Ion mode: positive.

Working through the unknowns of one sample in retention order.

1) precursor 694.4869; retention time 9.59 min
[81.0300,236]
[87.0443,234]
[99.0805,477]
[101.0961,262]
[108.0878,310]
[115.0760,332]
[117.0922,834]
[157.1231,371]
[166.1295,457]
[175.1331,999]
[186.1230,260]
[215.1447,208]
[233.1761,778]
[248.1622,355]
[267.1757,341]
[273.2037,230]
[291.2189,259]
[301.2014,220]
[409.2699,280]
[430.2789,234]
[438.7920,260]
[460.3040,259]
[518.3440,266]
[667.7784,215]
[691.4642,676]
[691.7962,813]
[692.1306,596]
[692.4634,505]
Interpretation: By mass alone: 101.0961 C6H13O+, 99.0805 C6H11O+, 87.0443 C4H7O2+. No confident formula. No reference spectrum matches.

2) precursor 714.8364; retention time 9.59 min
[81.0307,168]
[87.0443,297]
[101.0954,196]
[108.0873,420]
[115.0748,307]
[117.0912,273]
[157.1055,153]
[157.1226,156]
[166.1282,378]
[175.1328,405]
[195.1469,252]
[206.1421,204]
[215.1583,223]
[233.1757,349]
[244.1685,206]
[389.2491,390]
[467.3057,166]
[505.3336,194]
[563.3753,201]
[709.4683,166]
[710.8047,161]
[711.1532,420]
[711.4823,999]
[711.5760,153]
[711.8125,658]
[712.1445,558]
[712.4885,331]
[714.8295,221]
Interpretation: By mass alone: 157.1226 C9H17O2+, 117.0912 C6H13O2+, 87.0443 C4H7O2+. No confident formula. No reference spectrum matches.

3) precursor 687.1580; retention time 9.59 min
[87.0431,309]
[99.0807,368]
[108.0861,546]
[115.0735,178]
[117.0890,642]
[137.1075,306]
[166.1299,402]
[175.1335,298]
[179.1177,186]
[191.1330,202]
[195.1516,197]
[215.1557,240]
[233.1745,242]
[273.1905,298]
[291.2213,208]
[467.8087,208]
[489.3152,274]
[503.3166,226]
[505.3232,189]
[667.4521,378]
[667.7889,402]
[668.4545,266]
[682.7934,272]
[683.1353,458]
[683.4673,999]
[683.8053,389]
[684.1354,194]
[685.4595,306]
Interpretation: By mass alone: 137.1075 C8H13N2+, 99.0807 C6H11O+. No confident formula. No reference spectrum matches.

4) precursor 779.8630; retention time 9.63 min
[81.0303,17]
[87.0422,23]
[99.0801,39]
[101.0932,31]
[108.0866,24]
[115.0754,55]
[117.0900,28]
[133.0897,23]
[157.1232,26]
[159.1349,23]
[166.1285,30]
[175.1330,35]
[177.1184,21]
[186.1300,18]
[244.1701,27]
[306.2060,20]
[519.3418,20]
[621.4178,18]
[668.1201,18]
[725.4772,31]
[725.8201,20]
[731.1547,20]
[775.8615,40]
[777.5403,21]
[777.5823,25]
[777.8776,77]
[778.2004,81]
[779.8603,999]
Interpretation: By mass alone: 115.0754 C6H11O2+, 99.0801 C6H11O+. No confident formula. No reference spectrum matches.

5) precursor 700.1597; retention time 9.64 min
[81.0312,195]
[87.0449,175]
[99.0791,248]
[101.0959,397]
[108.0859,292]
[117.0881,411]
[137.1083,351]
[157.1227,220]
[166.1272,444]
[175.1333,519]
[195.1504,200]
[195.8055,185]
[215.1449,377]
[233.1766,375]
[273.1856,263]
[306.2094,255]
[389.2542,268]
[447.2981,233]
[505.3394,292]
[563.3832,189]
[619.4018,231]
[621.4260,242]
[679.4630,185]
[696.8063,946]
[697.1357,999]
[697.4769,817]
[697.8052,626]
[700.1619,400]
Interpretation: By mass alone: 157.1227 C9H17O2+, 101.0959 C6H13O+. No confident formula. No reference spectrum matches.

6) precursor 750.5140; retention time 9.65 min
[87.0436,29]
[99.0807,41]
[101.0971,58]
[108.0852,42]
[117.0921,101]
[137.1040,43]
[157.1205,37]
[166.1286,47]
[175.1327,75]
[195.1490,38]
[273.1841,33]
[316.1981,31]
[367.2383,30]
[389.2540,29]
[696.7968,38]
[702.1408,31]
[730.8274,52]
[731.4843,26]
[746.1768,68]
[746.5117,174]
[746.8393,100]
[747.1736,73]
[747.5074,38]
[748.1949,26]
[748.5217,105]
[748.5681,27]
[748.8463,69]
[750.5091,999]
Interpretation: By mass alone: 99.0807 C6H11O+, 87.0436 C4H7O2+. No confident formula. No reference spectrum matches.

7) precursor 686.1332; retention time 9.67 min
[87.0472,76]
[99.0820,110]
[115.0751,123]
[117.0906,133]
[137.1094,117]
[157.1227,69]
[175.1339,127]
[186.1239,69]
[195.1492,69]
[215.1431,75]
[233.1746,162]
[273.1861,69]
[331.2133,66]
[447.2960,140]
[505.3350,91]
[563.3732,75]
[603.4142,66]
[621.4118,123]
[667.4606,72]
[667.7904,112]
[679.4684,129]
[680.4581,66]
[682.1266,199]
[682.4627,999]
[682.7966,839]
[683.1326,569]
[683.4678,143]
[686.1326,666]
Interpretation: By mass alone: 157.1227 C9H17O2+, 115.0751 C6H11O2+. No confident formula. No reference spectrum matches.

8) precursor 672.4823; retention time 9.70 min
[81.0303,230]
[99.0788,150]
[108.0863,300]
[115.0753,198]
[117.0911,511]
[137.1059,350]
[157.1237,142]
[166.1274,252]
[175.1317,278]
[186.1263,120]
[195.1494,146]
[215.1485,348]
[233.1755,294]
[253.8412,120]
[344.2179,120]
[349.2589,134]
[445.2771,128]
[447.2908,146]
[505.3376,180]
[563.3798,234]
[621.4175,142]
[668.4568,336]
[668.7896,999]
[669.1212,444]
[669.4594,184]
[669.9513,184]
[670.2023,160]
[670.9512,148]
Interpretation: By mass alone: 117.0911 C6H13O2+, 115.0753 C6H11O2+. No confident formula. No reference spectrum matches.
